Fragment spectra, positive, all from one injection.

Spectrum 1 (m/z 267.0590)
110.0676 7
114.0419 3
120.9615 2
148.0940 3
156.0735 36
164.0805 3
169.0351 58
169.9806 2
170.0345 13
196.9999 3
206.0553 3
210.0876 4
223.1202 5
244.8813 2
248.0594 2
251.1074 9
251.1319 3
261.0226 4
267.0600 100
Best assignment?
Ion formula C9H12N2NaO6+; adduct and structure open. Another ion of the same compound would help confirm this. tR 0.3 min.

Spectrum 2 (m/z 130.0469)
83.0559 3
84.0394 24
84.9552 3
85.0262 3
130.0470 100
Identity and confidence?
Ion formula C3H9NNaO3+; adduct and structure open. A better scan would help confirm this. tR 0.3 min.

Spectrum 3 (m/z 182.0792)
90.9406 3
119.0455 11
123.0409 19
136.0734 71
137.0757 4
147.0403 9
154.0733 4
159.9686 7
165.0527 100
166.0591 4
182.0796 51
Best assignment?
[M+H]+ of C9H11NO3, probably Tyrosine, NC(Cc1ccc(O)cc1)C(=O)O. A better scan would help confirm this. tR 0.3 min.
Structure candidates for C9H11NO3 [M+H]+, most likely first: Tyrosine, NC(Cc1ccc(O)cc1)C(=O)O (0.83); none of these (0.17)
Peak formulas, by exact mass: m/z 182.0796 C9H12NO3+ (precursor); m/z 165.0527 C9H9O3+ (NH3 lost); m/z 136.0734 C8H10NO+ tyrosine immonium

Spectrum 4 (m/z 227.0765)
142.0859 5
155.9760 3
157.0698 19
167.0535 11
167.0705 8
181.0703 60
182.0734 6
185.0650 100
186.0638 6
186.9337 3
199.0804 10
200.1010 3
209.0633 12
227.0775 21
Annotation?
[M+H]+ of C8H10N4O4, probably 5-Acetylamino-6-formylamino-3-methyluracil, CC(=O)Nc1c(NC=O)[nH]c(=O)n(C)c1=O. Likely class: Organonitrogen compounds. tR 0.4 min.
Structure candidates for C8H10N4O4 [M+H]+, most likely first: 5-Acetylamino-6-formylamino-3-methyluracil, CC(=O)Nc1c(NC=O)[nH]c(=O)n(C)c1=O (0.78); none of these (0.22)
Peak formulas, by exact mass: m/z 227.0775 C8H11N4O4+ (precursor); m/z 199.0804 C7H11N4O3+ (CO lost); m/z 185.0650 C6H9N4O3+ (C2H2O lost); m/z 181.0703 C7H9N4O2+ (CH2O2 lost); m/z 157.0698 C5H9N4O2+ (C3H2O2 lost)

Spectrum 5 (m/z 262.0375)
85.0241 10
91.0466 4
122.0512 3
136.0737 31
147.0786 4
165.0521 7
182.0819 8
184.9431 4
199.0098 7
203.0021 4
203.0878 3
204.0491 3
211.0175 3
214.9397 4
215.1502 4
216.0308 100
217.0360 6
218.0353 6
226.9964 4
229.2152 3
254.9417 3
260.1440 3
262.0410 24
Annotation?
Likely formula C9H11NO6S ([M+H]+, ion C9H12NO6S+). A better scan would help confirm this. tR 0.4 min.
Structure candidates for C9H11NO6S [M+H]+, most likely first: tyrosine O-sulfate, NC(Cc1ccc(OS(=O)(=O)O)cc1)C(=O)O (0.35); 2-amino-3-(2-sulfooxyphenyl)propanoic acid, NC(Cc1ccccc1OS(=O)(=O)O)C(=O)O (0.09); N-sulfotyrosine, O=C(O)C(Cc1ccc(O)cc1)NS(=O)(=O)O (0.03); none of these (0.53)
Peak formulas, by exact mass: m/z 216.0308 C8H10NO4S+ (CH2O2 lost); m/z 203.0021 C7H7O5S+ (C2H5NO lost); m/z 182.0819 C9H12NO3+ (SO3 lost); m/z 136.0737 C8H10NO+

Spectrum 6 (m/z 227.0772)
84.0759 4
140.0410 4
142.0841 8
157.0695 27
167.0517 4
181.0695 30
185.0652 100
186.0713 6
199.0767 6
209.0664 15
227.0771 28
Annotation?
[M+H]+ of C8H10N4O4; best candidate, uncertain: 5-Acetylamino-6-formylamino-3-methyluracil, CC(=O)Nc1c(NC=O)[nH]c(=O)n(C)c1=O. A better scan would help confirm this. tR 0.4 min.
Structure candidates for C8H10N4O4 [M+H]+, most likely first: 5-Acetylamino-6-formylamino-3-methyluracil, CC(=O)Nc1c(NC=O)[nH]c(=O)n(C)c1=O (0.54); CC(=O)Nc1[nH]c(=O)n(C)c(=O)c1NC=O (0.05); none of these (0.41)
Peak formulas, by exact mass: m/z 227.0771 C8H11N4O4+ (precursor); m/z 209.0664 C8H9N4O3+ (H2O lost); m/z 185.0652 C6H9N4O3+ (C2H2O lost); m/z 181.0695 C7H9N4O2+ (CH2O2 lost)

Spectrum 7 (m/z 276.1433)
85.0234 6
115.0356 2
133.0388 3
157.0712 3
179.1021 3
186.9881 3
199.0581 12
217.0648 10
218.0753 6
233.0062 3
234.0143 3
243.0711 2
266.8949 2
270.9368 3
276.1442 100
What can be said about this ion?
Ion formula probably C12H22NO6+. A better scan would help confirm this. tR 0.4 min.

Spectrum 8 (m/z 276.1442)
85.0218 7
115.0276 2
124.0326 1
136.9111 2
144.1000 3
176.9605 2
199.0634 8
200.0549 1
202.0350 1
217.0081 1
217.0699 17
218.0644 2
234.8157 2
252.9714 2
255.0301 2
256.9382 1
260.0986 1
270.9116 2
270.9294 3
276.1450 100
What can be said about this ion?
Ion formula probably C12H22NO6+. A better scan would help confirm this. tR 0.4 min.

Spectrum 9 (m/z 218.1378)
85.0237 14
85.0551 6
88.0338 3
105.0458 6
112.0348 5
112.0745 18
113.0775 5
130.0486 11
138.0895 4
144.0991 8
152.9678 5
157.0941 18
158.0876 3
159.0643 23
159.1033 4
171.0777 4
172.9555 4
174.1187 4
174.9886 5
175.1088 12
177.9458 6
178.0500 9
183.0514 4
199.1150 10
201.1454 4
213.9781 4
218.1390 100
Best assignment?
Ion formula probably C10H20NO4+. tR 0.5 min.

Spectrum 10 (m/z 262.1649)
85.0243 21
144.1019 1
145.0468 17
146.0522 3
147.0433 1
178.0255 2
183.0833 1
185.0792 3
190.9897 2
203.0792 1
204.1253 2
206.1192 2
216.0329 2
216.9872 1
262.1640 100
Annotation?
Ion formula probably C12H24NO5+. tR 0.5 min.

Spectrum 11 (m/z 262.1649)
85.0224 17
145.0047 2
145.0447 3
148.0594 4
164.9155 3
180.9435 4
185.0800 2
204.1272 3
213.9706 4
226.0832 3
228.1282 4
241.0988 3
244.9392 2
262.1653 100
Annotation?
Ion formula probably C12H24NO5+. A better scan would help confirm this. tR 0.5 min.

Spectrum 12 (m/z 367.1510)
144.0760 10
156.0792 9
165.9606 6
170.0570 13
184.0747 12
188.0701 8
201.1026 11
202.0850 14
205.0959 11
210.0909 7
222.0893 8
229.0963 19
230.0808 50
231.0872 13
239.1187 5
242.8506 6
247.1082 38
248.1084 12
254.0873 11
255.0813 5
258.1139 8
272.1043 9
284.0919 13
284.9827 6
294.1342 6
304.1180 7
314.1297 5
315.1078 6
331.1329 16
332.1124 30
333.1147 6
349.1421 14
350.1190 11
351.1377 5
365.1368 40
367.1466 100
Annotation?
[M+H]+ of C17H22N2O7; a weak lead is Tryptophan 2-C-mannoside, NC(Cc1c(C2OC(CO)C(O)C(O)C2O)[nH]c2ccccc12)C(=O)O or something close to it. tR 0.6 min.
Structure candidates for C17H22N2O7 [M+H]+, most likely first: Tryptophan 2-C-mannoside, NC(Cc1c(C2OC(CO)C(O)C(O)C2O)[nH]c2ccccc12)C(=O)O (0.39); O=C(O)C1Cc2c([nH]c3ccccc23)C(C(O)C(O)C(O)C(O)CO)N1 (0.09); none of these (0.52)
Peak formulas, by exact mass: m/z 367.1466 C17H23N2O7+ (precursor); m/z 350.1190 C17H20NO7+ (NH3 lost); m/z 332.1124 C17H18NO6+ (H2O + NH3 lost); m/z 304.1180 C16H18NO5+ (CH5NO2 lost); m/z 294.1342 C15H20NO5+ (C2H3NO2 lost); m/z 284.0919 C16H14NO4+ (CH9NO3 lost); m/z 258.1139 C15H16NO3+; m/z 247.1082 C13H15N2O3+; m/z 239.1187 C15H15N2O+; m/z 231.0872 C10H15O6+; m/z 230.0808 C13H12NO3+; m/z 229.0963 C13H13N2O2+; m/z 222.0893 C15H12NO+; m/z 210.0909 C14H12NO+; m/z 205.0959 C11H13N2O2+; m/z 202.0850 C12H12NO2+; m/z 201.1026 C12H13N2O+; m/z 188.0701 C11H10NO2+; m/z 184.0747 C12H10NO+; m/z 156.0792 C11H10N+

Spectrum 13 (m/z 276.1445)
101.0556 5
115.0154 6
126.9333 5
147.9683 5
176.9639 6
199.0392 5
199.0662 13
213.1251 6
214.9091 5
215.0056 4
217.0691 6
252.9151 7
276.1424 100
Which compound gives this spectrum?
Ion formula probably C12H22NO6+. A better scan would help confirm this. tR 0.6 min.

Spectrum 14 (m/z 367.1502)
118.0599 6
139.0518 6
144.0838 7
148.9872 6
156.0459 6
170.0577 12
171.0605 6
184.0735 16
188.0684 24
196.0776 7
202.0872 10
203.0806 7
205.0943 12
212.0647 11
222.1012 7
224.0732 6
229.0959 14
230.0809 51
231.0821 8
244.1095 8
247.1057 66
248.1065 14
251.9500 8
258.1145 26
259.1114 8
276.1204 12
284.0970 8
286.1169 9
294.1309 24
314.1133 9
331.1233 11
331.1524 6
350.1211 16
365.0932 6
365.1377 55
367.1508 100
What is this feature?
[M+H]+ of C17H22N2O7; probably Tryptophan 2-C-mannoside, NC(Cc1c(C2OC(CO)C(O)C(O)C2O)[nH]c2ccccc12)C(=O)O or a near isomer. tR 0.6 min.
Structure candidates for C17H22N2O7 [M+H]+, most likely first: Tryptophan 2-C-mannoside, NC(Cc1c(C2OC(CO)C(O)C(O)C2O)[nH]c2ccccc12)C(=O)O (0.47); 1-beta-D-Glucopyranosyl-L-tryptophan, NC(Cc1cn(C2OC(CO)C(O)C(O)C2O)c2ccccc12)C(=O)O (0.11); none of these (0.42)
Peak formulas, by exact mass: m/z 367.1508 C17H23N2O7+ (precursor); m/z 350.1211 C17H20NO7+ (NH3 lost); m/z 294.1309 C15H20NO5+ (C2H3NO2 lost); m/z 276.1204 C15H18NO4+ (C2H5NO3 lost); m/z 247.1057 C13H15N2O3+; m/z 230.0809 C13H12NO3+; m/z 229.0959 C13H13N2O2+; m/z 224.0732 C7H14NO7+; m/z 203.0806 C11H11N2O2+; m/z 202.0872 C12H12NO2+; m/z 188.0684 C11H10NO2+; m/z 184.0735 C12H10NO+; m/z 170.0577 C11H8NO+

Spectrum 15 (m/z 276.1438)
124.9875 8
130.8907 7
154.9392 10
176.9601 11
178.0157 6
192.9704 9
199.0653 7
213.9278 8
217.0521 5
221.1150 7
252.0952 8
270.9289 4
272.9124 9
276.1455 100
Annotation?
Ion formula probably C12H22NO6+. A better scan would help confirm this. tR 0.6 min.

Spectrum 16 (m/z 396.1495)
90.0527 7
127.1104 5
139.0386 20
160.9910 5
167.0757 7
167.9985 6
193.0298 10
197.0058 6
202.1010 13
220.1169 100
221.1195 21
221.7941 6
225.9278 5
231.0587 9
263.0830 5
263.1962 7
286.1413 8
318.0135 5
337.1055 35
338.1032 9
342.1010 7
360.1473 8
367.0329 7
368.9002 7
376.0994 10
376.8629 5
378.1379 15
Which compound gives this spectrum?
Likely formula C15H25NO11 ([M+H]+, ion C15H26NO11+). A better scan would help confirm this. tR 0.7 min.
Peak formulas, by exact mass: m/z 378.1379 C15H24NO10+ (H2O lost); m/z 342.1010 C11H20NO11+ (C4H6 lost); m/z 338.1032 C12H20NO10+ (C3H6O lost); m/z 220.1169 C9H18NO5+; m/z 197.0058 C8H5O6+; m/z 160.9910 CH5O9+; m/z 139.0386 C7H7O3+; m/z 127.1104 C8H15O+

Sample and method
Sample origin: Homo sapiens
Mass spectrometer: maXis
Material: urine
Clinical group: healthy
Dataset: DrugMetabolism
Tags: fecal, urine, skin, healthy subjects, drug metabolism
